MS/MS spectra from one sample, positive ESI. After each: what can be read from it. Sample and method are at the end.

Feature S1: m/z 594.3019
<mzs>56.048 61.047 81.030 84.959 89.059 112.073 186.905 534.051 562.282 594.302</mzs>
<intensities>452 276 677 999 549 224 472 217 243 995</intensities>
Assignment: Low-mass fragments fit 89.059 C4H9O2+, 56.048 C3H6N+. No confident formula. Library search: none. Elutes at 4.9 min.

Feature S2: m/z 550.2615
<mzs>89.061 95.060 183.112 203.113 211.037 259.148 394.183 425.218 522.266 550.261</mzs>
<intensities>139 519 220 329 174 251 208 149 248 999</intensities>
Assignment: Losses from the precursor: CO to 522.266. Low-mass fragments fit 95.060 C5H7N2+. No confident formula. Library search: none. Elutes at 5.0 min.

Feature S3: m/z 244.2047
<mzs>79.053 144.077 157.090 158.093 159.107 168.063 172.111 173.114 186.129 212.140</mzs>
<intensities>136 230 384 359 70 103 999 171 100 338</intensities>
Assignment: Best ion formula, uncertain: C17H26N+. Elutes at 4.3 min.

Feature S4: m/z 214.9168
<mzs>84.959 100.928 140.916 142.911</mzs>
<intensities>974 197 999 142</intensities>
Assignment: Reads as inorganic or metal-containing ion. This scan alone may not settle the call. Confidence 0.77. Elutes at 4.5 min.

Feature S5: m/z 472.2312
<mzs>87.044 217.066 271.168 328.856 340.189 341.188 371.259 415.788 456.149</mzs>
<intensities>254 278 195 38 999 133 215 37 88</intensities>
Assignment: Losses from the precursor: C5H8O4 to 340.189. Low-mass fragments fit 87.044 C4H7O2+. No confident formula. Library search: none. Elutes at 4.8 min.

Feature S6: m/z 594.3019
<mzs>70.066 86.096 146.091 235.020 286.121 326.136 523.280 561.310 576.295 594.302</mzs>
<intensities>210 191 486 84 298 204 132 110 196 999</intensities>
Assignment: Low-mass fragments fit 86.096 C5H12N+, 70.066 C4H8N+. No confident formula. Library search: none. Elutes at 4.9 min.

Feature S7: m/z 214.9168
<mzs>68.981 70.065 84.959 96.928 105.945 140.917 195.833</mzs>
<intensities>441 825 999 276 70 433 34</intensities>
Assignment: Reads as inorganic or metal-containing ion. Confidence 0.65. Elutes at 4.5 min.

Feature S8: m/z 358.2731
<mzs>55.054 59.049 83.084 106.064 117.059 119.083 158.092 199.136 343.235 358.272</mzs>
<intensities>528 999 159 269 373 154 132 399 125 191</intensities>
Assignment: Ranked ion formulas (unconfirmed): C23H36NO2+ (score 0.52, explains 41%). If right, neutral C23H35NO2, [M+H]+. Assuming C23H36NO2+: main product ions: 59.049 C3H7O+, 55.054 C4H7+. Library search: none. Elutes at 4.4 min.

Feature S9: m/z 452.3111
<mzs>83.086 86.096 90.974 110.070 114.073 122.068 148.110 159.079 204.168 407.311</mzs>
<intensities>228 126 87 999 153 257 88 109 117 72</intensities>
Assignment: Ranked ion formulas (unconfirmed): C24H42N3O5+ (score 0.52, explains 75%). If right, neutral C24H41N3O5, [M+H]+. Assuming C24H42N3O5+: assigned ions: 110.070 C5H8N3+, 86.096 C5H12N+, 83.086 C6H11+. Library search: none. Elutes at 4.8 min.

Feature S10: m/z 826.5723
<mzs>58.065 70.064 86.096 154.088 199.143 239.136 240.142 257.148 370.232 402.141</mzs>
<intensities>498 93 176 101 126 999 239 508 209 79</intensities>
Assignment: Low-mass fragments fit 86.096 C5H12N+, 70.064 C4H8N+, 58.065 C3H8N+. No confident formula. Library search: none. Elutes at 4.6 min.

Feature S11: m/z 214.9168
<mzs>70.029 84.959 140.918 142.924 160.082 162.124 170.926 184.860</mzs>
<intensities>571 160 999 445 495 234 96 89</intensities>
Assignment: Best ion formula, uncertain: C3H2Cl2N2O3P+. This scan alone may not settle the call. Much of the strong signal is not assigned to this ion. Elutes at 4.5 min.

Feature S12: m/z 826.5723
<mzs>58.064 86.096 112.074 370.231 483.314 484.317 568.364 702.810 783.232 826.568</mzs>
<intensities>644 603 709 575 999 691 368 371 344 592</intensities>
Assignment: Low-mass fragments fit 86.096 C5H12N+, 58.064 C3H8N+. No confident formula. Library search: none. Elutes at 4.6 min.

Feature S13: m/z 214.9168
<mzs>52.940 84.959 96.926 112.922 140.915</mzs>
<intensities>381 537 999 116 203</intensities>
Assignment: Reads as inorganic or metal-containing ion. Confidence 0.65. Elutes at 4.4 min.

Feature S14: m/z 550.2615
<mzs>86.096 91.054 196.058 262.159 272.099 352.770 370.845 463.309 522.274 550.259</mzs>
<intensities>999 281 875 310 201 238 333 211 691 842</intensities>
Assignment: Low-mass fragments fit 91.054 C7H7+, 86.096 C5H12N+. No confident formula. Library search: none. Elutes at 4.8 min.

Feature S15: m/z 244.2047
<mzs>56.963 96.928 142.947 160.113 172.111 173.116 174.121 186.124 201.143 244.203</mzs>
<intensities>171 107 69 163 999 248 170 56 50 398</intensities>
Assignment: Best ion formula, uncertain: C17H26N+. This scan alone may not settle the call. Elutes at 4.4 min.

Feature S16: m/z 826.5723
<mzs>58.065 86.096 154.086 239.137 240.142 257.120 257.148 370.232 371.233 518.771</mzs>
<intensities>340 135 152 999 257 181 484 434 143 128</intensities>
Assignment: Low-mass fragments fit 86.096 C5H12N+, 58.065 C3H8N+. No confident formula. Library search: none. Elutes at 4.6 min.

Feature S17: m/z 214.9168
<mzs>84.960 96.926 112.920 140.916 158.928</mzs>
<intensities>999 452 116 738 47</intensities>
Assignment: Reads as inorganic or metal-containing ion. Confidence 0.80. Elutes at 4.7 min.

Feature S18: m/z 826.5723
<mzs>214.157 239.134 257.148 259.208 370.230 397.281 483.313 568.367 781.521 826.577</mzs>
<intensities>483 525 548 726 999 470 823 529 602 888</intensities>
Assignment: No confident formula. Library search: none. Elutes at 4.6 min.

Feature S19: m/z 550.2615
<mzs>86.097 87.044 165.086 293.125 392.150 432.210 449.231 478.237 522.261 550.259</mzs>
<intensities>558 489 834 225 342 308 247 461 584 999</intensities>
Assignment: Low-mass fragments fit 87.044 C4H7O2+, 86.097 C5H12N+. No confident formula. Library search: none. Elutes at 4.7 min.

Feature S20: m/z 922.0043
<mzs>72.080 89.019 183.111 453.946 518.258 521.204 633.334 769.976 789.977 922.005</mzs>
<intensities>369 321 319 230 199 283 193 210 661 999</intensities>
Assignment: Low-mass fragments fit 72.080 C4H10N+. No confident formula. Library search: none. Elutes at 4.9 min.

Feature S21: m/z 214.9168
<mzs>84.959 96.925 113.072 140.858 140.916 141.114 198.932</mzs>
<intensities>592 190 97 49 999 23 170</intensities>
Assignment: Reads as inorganic or metal-containing ion. Confidence 0.80. Elutes at 5.1 min.

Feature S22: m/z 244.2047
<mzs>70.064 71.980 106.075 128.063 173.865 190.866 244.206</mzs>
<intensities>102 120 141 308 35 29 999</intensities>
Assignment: Best ion formula, uncertain: C17H26N+. This scan alone may not settle the call. Confidence 0.75. Elutes at 4.4 min.
Annotated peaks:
  70.064 C4H8N+ (C13H18 lost)
  128.063 C10H8+•
  244.206 precursor

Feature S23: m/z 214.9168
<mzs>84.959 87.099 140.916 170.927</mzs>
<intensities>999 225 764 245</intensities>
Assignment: Reads as inorganic or metal-containing ion. Confidence 0.80. Elutes at 4.9 min.

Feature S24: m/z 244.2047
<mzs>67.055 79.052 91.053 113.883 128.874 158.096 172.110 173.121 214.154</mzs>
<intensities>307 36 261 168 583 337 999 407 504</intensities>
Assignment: Low-mass fragments fit 158.096 C11H12N+, 91.053 C7H7+, 67.055 C5H7+. No confident formula. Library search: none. Elutes at 4.4 min.

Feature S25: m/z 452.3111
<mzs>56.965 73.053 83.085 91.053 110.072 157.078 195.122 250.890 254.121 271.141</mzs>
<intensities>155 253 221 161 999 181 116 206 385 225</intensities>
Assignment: Best ion formula, uncertain: C24H42N3O5+. Confidence 0.55. Elutes at 4.7 min.
Annotated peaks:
  83.085 C6H11+
  91.053 C7H7+
  110.072 C5H8N3+
  195.122 C8H19O5+
  271.141 C13H21NO5+•
Chance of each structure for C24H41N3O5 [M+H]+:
  O=C(O)CCCCCCCCCCCCCCCCC(=O)NC(Cc1cnc[nH]1)C(=O)O (in silico), p=0.16
  something else, p=0.84

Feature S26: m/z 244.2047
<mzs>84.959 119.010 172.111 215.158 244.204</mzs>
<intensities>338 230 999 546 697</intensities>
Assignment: Best ion formula, uncertain: C17H26N+. This scan alone may not settle the call. Elutes at 4.4 min.

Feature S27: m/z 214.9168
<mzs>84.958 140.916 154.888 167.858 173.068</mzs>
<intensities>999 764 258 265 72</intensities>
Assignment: Reads as inorganic or metal-containing ion. Confidence 0.65. Elutes at 4.6 min.

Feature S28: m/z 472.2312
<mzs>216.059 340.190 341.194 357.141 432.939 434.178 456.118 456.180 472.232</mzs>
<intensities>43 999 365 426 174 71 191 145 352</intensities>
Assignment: Best ion formula, uncertain: C26H34NO7+. Confidence 0.55. Elutes at 4.8 min.
Annotated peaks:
  340.190 C21H26NO3+ (C5H8O4 lost)
  472.232 precursor
Chance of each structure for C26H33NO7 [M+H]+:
  Trichodin B, CC1CC(C)C2c3c(c(-c4ccc(OC5OC(CO)C(O)C5O)cc4)c[nH]c3=O)OC(C)C2C1, p=0.30
  something else, p=0.70

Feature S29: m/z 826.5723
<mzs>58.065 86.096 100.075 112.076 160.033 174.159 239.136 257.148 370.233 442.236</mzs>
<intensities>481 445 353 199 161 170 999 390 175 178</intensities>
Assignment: Low-mass fragments fit 112.076 C6H10NO+, 86.096 C5H12N+, 58.065 C3H8N+. No confident formula. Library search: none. Elutes at 4.6 min.

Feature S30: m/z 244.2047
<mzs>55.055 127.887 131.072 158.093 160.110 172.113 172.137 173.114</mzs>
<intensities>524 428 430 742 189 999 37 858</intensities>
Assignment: Best ion formula, uncertain: C17H26N+. This scan alone may not settle the call. Much of the strong signal is not assigned to this ion. Elutes at 4.4 min.

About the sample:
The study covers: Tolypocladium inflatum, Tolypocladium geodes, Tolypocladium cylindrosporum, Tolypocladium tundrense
MS platform: 6545 Q-TOF LC/MS
Preparation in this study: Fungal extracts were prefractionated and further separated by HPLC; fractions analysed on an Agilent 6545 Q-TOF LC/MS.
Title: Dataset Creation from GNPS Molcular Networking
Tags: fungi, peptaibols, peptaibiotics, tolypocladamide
